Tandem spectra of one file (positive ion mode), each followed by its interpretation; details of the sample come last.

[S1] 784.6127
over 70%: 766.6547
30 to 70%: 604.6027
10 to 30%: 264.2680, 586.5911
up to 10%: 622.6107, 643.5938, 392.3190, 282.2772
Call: Tentative composition C45H85NO7P+. What was isolated is the M+2 isotope of that ion. tR 480 s.

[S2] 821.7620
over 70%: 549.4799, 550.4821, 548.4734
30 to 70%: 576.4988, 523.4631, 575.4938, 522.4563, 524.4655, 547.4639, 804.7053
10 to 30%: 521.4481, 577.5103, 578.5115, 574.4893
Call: Tentative composition C52H101O6+. Another ion of the same compound would help confirm this. tR 596 s.

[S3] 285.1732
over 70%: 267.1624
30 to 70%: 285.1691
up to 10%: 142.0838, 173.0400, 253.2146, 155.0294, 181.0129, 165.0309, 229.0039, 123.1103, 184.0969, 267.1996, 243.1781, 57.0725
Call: Precursor loses H2O to 267.1624. Formula candidates: C14H26N2O2P+ (31% of fragment height). Top candidate: [M+H]+ of C14H25N2O2P. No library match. tR 91 s.

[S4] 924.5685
over 70%: 647.5045
10 to 30%: 907.5355 [C49H80O13P+], 837.4492 [C44H70O13P+], 645.3023 [C31H50O12P+]
up to 10%: 646.2989 [C30H49NO12P+], 644.2922, 361.2731 [C23H37O3+], 645.4376, 302.1414, 301.1417
Call: Tentatively the lipid PI 40:8 (C49H79O13P, [M+NH4]+). tR 290 s.

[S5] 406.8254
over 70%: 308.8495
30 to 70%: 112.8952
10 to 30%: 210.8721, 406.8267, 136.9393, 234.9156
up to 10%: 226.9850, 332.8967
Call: Likely inorganic or metal-containing ion. tR 26 s.

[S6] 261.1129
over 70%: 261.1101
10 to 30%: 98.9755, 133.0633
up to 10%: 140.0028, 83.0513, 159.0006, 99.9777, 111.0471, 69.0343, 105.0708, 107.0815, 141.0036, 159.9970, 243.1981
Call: Tentative composition C15H17O4+. tR 58 s.

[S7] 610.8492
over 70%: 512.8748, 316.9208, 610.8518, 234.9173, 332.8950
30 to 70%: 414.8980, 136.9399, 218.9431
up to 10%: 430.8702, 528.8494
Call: Likely inorganic or metal-containing ion. tR 27 s.

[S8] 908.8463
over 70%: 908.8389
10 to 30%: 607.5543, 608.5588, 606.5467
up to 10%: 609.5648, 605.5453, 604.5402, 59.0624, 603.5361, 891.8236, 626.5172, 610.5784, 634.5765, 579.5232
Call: Tentative composition C57H112NO6+. What was isolated is the M+2 isotope of that ion. tR 652 s.

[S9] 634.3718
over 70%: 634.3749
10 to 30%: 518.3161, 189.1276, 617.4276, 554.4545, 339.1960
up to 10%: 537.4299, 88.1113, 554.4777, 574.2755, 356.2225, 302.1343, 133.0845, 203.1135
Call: Low-mass fragments fit 88.1113 C5H14N+. Formula: undetermined. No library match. tR 95 s.

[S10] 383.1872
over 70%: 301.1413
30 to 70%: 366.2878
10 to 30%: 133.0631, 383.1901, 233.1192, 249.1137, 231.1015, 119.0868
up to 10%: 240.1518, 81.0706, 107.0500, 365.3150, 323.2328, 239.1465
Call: Low-mass fragments fit 81.0706 C6H9+. Formula: undetermined. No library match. tR 58 s.

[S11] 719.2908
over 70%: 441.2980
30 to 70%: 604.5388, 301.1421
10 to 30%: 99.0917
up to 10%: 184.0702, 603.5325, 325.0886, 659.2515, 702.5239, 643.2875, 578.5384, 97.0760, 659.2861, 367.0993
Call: Low-mass fragments fit 99.0917 C5H11N2+, 97.0760 C5H9N2+. Formula: undetermined. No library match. tR 288 s.

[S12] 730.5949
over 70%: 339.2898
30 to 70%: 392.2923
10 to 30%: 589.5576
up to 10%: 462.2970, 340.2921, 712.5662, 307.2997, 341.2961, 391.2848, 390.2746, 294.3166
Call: Formula candidates: C45H80NO6+ (90% of fragment height). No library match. tR 730 s.

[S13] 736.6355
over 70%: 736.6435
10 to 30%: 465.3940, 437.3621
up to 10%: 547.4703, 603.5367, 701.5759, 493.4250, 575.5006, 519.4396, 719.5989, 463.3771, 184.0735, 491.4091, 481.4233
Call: Formula candidates: C45H87NO4P+ (82% of fragment height). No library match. tR 551 s.

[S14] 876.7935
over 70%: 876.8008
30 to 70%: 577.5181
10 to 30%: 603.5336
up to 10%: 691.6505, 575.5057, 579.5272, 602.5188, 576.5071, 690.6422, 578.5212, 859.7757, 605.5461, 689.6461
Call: Tentative composition C55H104NO6+. What was isolated is the M+2 isotope of that ion. tR 9 s.

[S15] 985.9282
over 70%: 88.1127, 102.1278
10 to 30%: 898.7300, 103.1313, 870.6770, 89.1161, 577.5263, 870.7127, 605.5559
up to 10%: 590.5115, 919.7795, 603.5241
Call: Low-mass fragments fit 102.1278 C6H16N+, 88.1127 C5H14N+. Formula: undetermined. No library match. tR 633 s.

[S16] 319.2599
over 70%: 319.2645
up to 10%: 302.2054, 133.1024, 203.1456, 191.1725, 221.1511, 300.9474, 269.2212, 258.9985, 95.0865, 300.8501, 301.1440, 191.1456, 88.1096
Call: Formula: undetermined. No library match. tR 240 s.

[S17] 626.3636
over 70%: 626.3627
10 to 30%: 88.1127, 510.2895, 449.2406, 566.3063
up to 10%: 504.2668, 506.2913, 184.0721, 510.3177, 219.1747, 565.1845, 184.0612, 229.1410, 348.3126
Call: Low-mass fragments fit 88.1127 C5H14N+. Formula: undetermined. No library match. tR 180 s.

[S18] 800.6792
over 70%: 800.6738 [precursor]
30 to 70%: 782.6553
10 to 30%: 620.5963, 659.5915 [C41H80NaO4+]
up to 10%: 602.5801 [C38H77NNaO2+], 638.6088 [C40H80NO4+], 765.7190, 685.6233, 782.7067, 282.2747, 184.0689, 638.6328, 685.6038, 685.6535
Call: Tentative composition C48H91NNaO6+. Another ion of the same compound would help confirm this. tR 586 s.

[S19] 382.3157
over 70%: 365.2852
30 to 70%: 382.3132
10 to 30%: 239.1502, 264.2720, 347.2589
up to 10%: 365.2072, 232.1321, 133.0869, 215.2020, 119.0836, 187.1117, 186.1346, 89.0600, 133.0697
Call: The ion is C19H44NO6+. This scan alone may not settle the call. tR 61 s.

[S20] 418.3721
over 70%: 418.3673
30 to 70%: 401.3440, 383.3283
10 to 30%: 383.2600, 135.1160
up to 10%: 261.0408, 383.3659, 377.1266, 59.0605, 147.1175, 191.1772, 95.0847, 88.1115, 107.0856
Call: Precursor loses NH3 to 401.3440. Low-mass fragments fit 147.1175 C11H15+, 135.1160 C10H15+, 107.0856 C8H11+, 95.0847 C7H11+, 88.1115 C5H14N+, 59.0605 C2H7N2+. Formula: undetermined. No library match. tR 235 s.

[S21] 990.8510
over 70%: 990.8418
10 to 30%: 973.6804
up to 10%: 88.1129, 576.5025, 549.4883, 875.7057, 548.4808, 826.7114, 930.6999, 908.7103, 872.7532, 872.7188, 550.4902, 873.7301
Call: Tentative composition C64H112NO6+. tR 607 s.

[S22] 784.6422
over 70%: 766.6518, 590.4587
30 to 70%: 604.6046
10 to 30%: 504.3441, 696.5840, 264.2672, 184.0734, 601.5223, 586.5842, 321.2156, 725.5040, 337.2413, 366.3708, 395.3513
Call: Tentative composition C47H87NNaO6+. Another ion of the same compound would help confirm this. tR 556 s.

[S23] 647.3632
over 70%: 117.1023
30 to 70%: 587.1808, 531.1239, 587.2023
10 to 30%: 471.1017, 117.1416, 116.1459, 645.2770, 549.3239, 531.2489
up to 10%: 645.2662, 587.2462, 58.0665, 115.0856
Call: Low-mass fragments fit 117.1023 C5H13N2O+, 115.0856 C5H11N2O+. Formula: undetermined. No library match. tR 125 s.

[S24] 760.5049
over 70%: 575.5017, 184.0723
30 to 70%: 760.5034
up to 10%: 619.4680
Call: Tentative composition C38H76NNaO10P+. Another ion of the same compound would help confirm this. tR 313 s.

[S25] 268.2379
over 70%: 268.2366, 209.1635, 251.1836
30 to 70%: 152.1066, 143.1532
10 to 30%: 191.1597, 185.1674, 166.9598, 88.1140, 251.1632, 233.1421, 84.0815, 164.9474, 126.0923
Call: Precursor loses C3H9N to 209.1635. Low-mass fragments fit 143.1532 C8H19N2+, 84.0815 C5H10N+. Formula: undetermined. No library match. tR 696 s.

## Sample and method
Source: Mus musculus
Time: 24 weeks of age
Material: sciatic nerve
Treatment: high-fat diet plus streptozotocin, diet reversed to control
Strain: C57BL/6
Project: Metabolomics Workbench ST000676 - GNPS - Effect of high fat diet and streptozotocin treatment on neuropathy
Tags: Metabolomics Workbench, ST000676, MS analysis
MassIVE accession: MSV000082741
